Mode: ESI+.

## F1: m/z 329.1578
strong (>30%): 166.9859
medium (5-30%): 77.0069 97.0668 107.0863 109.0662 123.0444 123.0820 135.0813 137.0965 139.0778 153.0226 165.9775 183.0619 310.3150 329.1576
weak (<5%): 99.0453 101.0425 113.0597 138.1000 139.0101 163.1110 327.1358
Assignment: By mass alone: 109.0662 C7H9O+, 107.0863 C8H11+. Formula: undetermined. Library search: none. Observed at 461 s.

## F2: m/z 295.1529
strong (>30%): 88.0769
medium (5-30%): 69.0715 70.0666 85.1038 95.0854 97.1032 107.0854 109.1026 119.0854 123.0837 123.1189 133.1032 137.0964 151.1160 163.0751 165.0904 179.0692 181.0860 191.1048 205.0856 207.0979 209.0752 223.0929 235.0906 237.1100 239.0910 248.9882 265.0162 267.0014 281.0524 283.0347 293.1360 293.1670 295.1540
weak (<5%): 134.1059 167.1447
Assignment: By mass alone: 109.1026 C8H13+, 107.0854 C8H11+, 95.0854 C7H11+, 88.0769 C4H10NO+, 70.0666 C4H8N+. Formula: undetermined. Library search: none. Observed at 492 s.

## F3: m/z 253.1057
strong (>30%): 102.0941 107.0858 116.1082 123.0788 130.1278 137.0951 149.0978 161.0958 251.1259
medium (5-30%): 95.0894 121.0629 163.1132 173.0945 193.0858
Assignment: Mass differences fit C2H4O2 to 193.0858, C5H8O4 to 121.0629. By mass alone: 116.1082 C6H14NO+, 107.0858 C8H11+. Formula: undetermined. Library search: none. Observed at 504 s.

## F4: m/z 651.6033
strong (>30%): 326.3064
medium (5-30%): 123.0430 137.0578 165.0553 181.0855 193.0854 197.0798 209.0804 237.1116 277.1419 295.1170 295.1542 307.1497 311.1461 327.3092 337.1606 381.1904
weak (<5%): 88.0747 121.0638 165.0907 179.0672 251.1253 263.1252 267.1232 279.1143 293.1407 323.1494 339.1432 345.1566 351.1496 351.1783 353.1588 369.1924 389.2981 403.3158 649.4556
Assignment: Tentative composition C40H79N2O4+. Observed at 537 s.
Peak formulas, by exact mass: 165.0553 C9H9O3+; 326.3064 C20H40NO2+

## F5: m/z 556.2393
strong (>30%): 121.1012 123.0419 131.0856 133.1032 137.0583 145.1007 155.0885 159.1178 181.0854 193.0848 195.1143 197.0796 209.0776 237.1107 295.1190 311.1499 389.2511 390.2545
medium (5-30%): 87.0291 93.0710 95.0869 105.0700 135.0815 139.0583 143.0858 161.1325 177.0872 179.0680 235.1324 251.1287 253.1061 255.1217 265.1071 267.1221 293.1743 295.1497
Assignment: By mass alone: 159.1178 C12H15+, 143.0858 C11H11+, 131.0856 C10H11+, 121.1012 C9H13+, 105.0700 C8H9+, 95.0869 C7H11+, 93.0710 C7H9+. Formula: undetermined. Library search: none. Observed at 604 s.

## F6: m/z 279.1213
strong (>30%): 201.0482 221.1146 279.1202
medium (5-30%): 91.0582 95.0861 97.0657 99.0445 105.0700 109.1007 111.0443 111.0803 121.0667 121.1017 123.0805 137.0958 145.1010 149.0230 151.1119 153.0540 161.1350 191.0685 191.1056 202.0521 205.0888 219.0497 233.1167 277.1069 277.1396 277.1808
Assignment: Mass differences fit CH2O2 to 233.1167. By mass alone: 121.1017 C9H13+, 105.0700 C8H9+, 97.0657 C6H9O+, 95.0861 C7H11+. Formula: undetermined. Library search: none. Observed at 605 s.

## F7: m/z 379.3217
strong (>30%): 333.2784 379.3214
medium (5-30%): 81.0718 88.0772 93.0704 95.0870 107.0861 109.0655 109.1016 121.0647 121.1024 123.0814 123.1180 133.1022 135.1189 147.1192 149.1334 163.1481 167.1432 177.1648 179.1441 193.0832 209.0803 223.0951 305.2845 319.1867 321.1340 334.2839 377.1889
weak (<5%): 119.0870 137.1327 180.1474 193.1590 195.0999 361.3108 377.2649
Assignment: Ion formula C24H43O3+; adduct and structure open. Observed at 611 s.
Peak formulas, by exact mass: 93.0704 C7H9+; 95.0870 C7H11+; 107.0861 C8H11+; 109.0655 C7H9O+; 109.1016 C8H13+; 119.0870 C9H11+; 121.0647 C8H9O+; 121.1024 C9H13+; 123.1180 C9H15+; 133.1022 C10H13+; 137.1327 C10H17+; 149.1334 C11H17+; 167.1432 C11H19O+; 177.1648 C13H21+; 179.1441 C12H19O+; 193.1590 C13H21O+; 305.2845 C21H37O+ (C3H6O2 lost); 361.3108 C24H41O2+ (H2O lost); 379.3214 C24H43O3+ precursor
Structure candidates for C24H42O3 [M+H]+, most likely first: ethyl 11-(3,4-dimethyl-5-pentylfuran-2-yl)undecanoate, CCCCCc1oc(CCCCCCCCCCC(=O)OCC)c(C)c1C (0.22); CCCCCc1oc(CCCCCCCCCCCCC(=O)O)c(C)c1C (0.07); ethyl 13-(3,4-dimethyl-5-propylfuran-2-yl)tridecanoate, CCCc1oc(CCCCCCCCCCCCC(=O)OCC)c(C)c1C (0.06); other (0.65)

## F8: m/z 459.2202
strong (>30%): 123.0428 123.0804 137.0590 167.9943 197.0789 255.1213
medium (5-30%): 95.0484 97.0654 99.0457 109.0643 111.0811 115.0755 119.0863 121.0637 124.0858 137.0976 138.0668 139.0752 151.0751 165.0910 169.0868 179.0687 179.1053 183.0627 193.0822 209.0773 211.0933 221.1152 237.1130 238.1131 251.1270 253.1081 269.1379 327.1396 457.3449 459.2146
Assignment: Tentative composition C20H36NaO10+. Another ion of the same compound would help confirm this. Observed at 633 s.
Peak formulas, by exact mass: 95.0484 C4H8NaO+; 97.0654 C6H9O+; 99.0457 C5H7O2+; 111.0811 C7H11O+; 115.0755 C6H11O2+; 119.0863 C9H11+; 121.0637 C6H10NaO+; 137.0976 C9H13O+; 169.0868 C9H13O3+; 179.0687 C8H12NaO3+; 179.1053 C9H16NaO2+; 197.0789 C8H14NaO4+; 221.1152 C11H18NaO3+; 251.1270 C12H20NaO4+; 255.1213 C11H20NaO5+; 269.1379 C12H22NaO5+

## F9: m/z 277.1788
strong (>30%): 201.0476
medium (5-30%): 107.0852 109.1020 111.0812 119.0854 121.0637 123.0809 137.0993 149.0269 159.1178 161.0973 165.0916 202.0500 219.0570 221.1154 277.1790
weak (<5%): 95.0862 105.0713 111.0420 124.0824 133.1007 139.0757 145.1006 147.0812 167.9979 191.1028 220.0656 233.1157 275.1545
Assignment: Tentative composition C17H25O3+. This spectrum alone may not be enough to confirm it. Much of the strong signal is not assigned to this ion. Observed at 660 s.

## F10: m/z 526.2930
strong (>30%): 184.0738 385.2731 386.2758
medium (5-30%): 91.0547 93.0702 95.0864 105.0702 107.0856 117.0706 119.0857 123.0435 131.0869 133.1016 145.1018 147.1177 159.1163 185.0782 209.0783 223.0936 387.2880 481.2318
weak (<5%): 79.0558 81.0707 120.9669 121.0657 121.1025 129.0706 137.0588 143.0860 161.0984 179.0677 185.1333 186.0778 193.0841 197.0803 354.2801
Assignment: Ion formula C27H45NO7P+; adduct and structure open. Observed at 789 s.

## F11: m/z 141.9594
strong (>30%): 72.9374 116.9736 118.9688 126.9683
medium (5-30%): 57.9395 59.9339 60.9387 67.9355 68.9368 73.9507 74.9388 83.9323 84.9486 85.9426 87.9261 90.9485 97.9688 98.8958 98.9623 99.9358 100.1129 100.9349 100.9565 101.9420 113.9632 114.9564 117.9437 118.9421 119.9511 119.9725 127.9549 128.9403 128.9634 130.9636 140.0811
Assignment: Likely inorganic or metal-containing ion. Observed at 793 s.

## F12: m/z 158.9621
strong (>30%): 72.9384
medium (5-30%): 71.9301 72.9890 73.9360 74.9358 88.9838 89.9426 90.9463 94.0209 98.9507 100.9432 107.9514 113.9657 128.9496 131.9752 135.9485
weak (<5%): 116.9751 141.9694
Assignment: Likely inorganic or metal-containing ion. Observed at 811 s.

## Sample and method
Source given for the study: food metagenome
Mass spectrometer: maXis
Extract: ethanol
Material: food and beverage
Method: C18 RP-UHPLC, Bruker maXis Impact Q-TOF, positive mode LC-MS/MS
Study: Global Foodomics dataset 3500
Accession: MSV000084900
